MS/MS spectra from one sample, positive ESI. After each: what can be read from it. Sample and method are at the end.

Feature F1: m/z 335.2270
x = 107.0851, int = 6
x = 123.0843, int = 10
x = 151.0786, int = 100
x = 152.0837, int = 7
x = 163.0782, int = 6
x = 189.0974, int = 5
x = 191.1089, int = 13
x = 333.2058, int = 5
Ranked ion formulas (unconfirmed): C17H35O4S+ 0.12. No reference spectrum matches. Observed at 6.0 min.

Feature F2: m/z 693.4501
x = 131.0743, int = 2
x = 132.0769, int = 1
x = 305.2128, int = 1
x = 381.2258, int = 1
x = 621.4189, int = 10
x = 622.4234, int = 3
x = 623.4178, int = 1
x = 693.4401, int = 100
Best ion formula, uncertain: C33H66NaO13+. Another ion of the same compound would help confirm this. Observed at 6.1 min.

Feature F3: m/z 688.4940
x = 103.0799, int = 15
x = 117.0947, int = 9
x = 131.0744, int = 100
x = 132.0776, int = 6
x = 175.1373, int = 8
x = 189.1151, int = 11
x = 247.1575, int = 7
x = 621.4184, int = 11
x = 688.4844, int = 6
Best ion formula, uncertain: C33H70NO13+. This scan alone may not settle the call. Observed at 6.1 min.

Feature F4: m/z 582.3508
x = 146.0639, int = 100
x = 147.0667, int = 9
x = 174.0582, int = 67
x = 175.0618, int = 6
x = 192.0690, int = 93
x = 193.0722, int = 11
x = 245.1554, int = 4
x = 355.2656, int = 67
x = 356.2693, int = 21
Best ion formula, uncertain: C34H48NO7+. This scan alone may not settle the call. Some main peaks are unassigned, so the spectrum may be mixed. Observed at 6.3 min.

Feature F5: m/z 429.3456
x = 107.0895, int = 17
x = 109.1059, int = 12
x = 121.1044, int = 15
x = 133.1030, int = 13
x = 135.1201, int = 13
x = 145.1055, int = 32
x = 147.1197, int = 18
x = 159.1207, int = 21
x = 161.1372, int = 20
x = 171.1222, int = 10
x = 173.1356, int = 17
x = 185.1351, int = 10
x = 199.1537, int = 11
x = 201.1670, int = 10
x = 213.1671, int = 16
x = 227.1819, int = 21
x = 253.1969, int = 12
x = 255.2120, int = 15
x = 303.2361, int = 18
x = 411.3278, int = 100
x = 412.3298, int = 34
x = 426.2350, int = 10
No confident formula. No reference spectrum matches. Observed at 6.4 min.

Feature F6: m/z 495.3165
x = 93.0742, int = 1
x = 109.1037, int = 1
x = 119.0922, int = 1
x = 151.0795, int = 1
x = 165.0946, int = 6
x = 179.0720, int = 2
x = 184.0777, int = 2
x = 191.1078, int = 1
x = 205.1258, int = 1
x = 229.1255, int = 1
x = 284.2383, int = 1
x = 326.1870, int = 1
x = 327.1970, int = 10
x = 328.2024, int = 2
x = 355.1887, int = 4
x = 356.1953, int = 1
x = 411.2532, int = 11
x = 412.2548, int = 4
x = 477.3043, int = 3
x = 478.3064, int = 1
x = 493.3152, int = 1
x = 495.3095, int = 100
Mass differences fit H2O to 477.3043. No confident formula. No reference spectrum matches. Observed at 6.5 min.

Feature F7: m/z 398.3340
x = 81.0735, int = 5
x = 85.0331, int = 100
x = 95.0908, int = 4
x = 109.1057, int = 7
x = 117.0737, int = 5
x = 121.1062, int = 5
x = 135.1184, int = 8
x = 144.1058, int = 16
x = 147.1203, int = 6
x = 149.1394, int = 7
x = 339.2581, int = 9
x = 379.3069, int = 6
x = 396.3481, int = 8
No confident formula. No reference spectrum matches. Observed at 6.5 min.

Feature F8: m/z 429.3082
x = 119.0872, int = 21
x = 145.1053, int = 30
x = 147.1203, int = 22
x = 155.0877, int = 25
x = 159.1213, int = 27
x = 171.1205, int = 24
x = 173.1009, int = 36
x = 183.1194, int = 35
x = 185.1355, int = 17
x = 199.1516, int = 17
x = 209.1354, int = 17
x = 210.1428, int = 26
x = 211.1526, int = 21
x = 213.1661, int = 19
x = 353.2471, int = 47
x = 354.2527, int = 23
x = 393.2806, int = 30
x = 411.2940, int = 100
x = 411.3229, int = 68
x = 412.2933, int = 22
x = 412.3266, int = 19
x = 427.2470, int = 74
No confident formula. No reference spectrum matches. Observed at 6.5 min.

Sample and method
Organism: Mus musculus
Mass spectrometer: impact
Extract: 50% methanol
Health: healthy
Material: feces
Method: LC-MS C18 positive ESI, maXis Impact
Treatment: uninfected control
Time: day 10 post-infection
Latitude and longitude as deposited: 32.84 N, 117.26 W
Infection phase: post
Tags: Chagas, fecal, Trypanosoma cruzi
Repository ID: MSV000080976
